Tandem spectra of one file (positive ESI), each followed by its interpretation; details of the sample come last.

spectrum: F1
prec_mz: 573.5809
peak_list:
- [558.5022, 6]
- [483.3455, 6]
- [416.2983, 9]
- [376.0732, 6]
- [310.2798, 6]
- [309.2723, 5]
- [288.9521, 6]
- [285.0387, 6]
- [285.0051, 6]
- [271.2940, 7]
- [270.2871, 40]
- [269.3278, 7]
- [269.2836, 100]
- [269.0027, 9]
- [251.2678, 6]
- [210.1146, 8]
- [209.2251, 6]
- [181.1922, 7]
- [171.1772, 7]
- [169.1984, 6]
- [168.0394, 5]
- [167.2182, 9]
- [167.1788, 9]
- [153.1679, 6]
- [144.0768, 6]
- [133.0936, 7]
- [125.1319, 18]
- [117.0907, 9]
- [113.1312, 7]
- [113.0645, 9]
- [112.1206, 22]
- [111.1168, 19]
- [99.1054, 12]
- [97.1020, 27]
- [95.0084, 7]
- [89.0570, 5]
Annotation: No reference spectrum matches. Formula: undetermined. By mass alone: 167.1788 C12H23+, 125.1319 C9H17+, 113.1312 C8H17+, 111.1168 C8H15+, 97.1020 C7H13+. Elutes at 7.0 min.

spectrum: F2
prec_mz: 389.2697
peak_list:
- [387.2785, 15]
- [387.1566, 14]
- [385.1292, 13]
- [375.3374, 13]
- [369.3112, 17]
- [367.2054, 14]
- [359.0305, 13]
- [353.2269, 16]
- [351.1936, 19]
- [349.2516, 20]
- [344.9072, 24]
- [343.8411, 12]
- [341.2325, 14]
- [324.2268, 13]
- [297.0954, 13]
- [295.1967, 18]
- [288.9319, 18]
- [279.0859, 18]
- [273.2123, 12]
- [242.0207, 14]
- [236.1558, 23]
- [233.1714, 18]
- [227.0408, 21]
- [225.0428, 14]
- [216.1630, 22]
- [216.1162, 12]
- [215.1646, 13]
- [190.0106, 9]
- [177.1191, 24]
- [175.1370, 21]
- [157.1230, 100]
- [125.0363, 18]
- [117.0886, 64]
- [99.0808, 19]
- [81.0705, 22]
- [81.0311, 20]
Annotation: Ion formula probably C24H37O4+. Much of the strong signal is not assigned to this ion. Elutes at 7.1 min.

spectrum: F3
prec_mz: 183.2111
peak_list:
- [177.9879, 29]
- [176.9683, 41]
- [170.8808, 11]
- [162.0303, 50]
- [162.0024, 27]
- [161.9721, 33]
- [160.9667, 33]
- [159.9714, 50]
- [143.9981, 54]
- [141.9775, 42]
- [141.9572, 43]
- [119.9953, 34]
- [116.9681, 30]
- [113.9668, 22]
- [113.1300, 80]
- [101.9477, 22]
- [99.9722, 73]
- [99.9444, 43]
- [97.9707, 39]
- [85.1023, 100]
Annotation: Ion formula probably C13H27+. May be an in-source fragment. Much of the strong signal is not assigned to this ion. Elutes at 7.2 min.

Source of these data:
Study organism: Homo sapiens
Acquired on: maXis
This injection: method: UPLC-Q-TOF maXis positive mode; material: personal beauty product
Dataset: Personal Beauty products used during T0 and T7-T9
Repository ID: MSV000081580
